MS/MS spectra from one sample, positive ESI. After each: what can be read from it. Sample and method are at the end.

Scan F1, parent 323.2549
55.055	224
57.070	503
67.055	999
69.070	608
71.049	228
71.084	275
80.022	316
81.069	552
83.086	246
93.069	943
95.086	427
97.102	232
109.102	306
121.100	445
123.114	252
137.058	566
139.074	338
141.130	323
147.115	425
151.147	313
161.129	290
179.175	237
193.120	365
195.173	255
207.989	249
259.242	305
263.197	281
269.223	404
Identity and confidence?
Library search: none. No formula scored well. Precursor loses 3 H2O to 269.223. Low-mass fragments fit 109.102 C8H13+, 97.102 C7H13+, 95.086 C7H11+, 83.086 C6H11+, 81.069 C6H9+, 71.084 C5H11+, 69.070 C5H9+, 67.055 C5H7+, 57.070 C4H9+, 55.055 C4H7+.

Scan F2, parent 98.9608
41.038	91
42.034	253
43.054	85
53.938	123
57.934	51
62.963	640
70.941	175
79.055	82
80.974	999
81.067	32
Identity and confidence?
Reads as inorganic or metal-containing ion.

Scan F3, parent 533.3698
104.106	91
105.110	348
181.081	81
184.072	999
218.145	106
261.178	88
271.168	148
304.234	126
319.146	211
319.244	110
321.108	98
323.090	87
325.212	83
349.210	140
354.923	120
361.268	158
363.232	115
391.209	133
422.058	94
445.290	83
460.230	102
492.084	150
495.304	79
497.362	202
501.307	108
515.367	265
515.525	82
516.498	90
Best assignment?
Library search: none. No formula scored well. Low-mass fragments fit 104.106 C5H14NO+.

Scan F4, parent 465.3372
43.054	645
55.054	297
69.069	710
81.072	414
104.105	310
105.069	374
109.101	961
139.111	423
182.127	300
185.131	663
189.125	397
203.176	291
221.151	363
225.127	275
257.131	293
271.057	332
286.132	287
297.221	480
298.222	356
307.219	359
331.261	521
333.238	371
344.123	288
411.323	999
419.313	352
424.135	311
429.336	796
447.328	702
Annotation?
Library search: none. No formula scored well. Precursor loses H2O to 447.328. Low-mass fragments fit 109.101 C8H13+, 105.069 C8H9+, 69.069 C5H9+, 55.054 C4H7+, 43.054 C3H7+.

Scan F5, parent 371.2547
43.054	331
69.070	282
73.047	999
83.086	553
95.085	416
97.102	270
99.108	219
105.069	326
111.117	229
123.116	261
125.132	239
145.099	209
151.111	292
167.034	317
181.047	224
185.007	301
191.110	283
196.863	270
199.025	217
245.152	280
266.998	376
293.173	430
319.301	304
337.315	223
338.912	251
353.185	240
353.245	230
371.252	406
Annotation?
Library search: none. No formula scored well. Precursor loses H2O to 353.245. Low-mass fragments fit 125.132 C9H17+, 123.116 C9H15+, 111.117 C8H15+, 97.102 C7H13+, 83.086 C6H11+, 69.070 C5H9+, 43.054 C3H7+.

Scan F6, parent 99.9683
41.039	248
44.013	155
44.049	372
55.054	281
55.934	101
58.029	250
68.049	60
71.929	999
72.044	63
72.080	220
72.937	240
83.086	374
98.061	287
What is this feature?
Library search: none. No formula scored well.

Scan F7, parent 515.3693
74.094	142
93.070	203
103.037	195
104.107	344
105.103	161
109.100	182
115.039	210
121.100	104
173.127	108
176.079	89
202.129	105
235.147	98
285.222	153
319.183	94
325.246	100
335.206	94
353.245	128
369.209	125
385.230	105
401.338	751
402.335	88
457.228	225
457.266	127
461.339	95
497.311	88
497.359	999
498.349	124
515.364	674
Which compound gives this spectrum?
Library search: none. No formula scored well. Precursor loses H2O to 497.359. Low-mass fragments fit 115.039 C5H7O3+, 105.103 C4H13N2O+, 104.107 C5H14NO+, 93.070 C7H9+. Commonly read as 104.107 (choline), though other structures fit.

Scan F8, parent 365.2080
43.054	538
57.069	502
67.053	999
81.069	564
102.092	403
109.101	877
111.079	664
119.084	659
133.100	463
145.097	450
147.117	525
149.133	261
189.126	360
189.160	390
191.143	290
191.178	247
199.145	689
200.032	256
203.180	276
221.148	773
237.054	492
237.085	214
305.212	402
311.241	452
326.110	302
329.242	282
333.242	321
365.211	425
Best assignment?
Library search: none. No formula scored well. Low-mass fragments fit 149.133 C11H17+, 147.117 C11H15+, 145.097 C6H13N2O2+, 109.101 C8H13+, 102.092 C5H12NO+, 81.069 C6H9+, 57.069 C4H9+, 43.054 C3H7+.

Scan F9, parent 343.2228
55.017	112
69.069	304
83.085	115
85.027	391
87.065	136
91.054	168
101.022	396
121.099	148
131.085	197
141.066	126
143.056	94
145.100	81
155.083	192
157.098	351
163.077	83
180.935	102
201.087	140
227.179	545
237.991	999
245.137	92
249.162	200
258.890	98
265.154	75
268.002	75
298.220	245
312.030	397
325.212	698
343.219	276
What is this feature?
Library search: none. No formula scored well. Precursor loses H2O to 325.212. Low-mass fragments fit 131.085 C10H11+, 91.054 C7H7+, 83.085 C6H11+, 55.017 C3H3O+. Commonly read as 91.054 (benzyl or tropylium), though other structures fit.

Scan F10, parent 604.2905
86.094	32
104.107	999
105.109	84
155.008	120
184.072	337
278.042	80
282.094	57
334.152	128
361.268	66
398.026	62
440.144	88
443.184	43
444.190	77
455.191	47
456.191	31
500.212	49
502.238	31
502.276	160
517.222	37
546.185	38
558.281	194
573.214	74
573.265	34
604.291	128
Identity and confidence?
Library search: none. No formula scored well. Precursor loses CH2O2 to 558.281. Low-mass fragments fit 104.107 C5H14NO+. Commonly read as 104.107 (choline), though other structures fit.

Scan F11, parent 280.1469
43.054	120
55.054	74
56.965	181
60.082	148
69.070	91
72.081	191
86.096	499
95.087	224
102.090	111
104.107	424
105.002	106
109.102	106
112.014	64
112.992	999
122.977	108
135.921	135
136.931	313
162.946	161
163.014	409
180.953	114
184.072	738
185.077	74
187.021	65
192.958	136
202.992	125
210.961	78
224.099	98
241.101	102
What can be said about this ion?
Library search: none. No formula scored well. Low-mass fragments fit 109.102 C8H13+, 86.096 C5H12N+, 72.081 C4H10N+, 69.070 C5H9+, 55.054 C4H7+, 43.054 C3H7+.

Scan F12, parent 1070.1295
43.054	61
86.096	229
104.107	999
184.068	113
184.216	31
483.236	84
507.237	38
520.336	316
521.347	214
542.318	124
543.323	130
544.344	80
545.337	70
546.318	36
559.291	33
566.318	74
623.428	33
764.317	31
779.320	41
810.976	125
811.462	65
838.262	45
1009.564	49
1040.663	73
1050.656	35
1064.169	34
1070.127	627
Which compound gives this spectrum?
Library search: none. No formula scored well. Low-mass fragments fit 104.107 C5H14NO+, 86.096 C5H12N+, 43.054 C3H7+. Commonly read as 104.107 (choline), 86.096 (leucine or isoleucine immonium), though other structures fit.

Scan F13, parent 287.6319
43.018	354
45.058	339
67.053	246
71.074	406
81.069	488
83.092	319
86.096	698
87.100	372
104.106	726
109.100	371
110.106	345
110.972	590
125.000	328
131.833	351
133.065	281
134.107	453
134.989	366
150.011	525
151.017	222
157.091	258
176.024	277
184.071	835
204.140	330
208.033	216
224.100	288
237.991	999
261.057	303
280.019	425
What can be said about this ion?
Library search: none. No formula scored well. Low-mass fragments fit 86.096 C5H12N+, 43.018 C2H3O+.

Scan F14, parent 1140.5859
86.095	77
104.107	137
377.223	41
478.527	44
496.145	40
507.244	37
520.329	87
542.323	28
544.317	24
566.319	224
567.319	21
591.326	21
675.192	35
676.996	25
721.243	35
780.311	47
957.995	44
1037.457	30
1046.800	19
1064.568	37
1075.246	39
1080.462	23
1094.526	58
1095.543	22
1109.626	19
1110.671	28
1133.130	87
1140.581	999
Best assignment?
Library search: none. No formula scored well. Low-mass fragments fit 104.107 C5H14NO+, 86.095 C5H12N+. Commonly read as 104.107 (choline), 86.095 (leucine or isoleucine immonium), though other structures fit.

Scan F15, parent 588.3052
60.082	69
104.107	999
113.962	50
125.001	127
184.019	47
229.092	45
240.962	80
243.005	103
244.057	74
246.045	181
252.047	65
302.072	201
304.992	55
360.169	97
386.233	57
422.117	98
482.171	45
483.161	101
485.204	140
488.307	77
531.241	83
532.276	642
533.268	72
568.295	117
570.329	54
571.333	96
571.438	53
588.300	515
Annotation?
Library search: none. No formula scored well. Precursor loses HF to 568.295. Low-mass fragments fit 104.107 C5H14NO+, 60.082 C3H10N+. Commonly read as 104.107 (choline), though other structures fit.

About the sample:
Species: Homo sapiens
Mass spectrometer: 6545 Q-TOF LC/MS
Data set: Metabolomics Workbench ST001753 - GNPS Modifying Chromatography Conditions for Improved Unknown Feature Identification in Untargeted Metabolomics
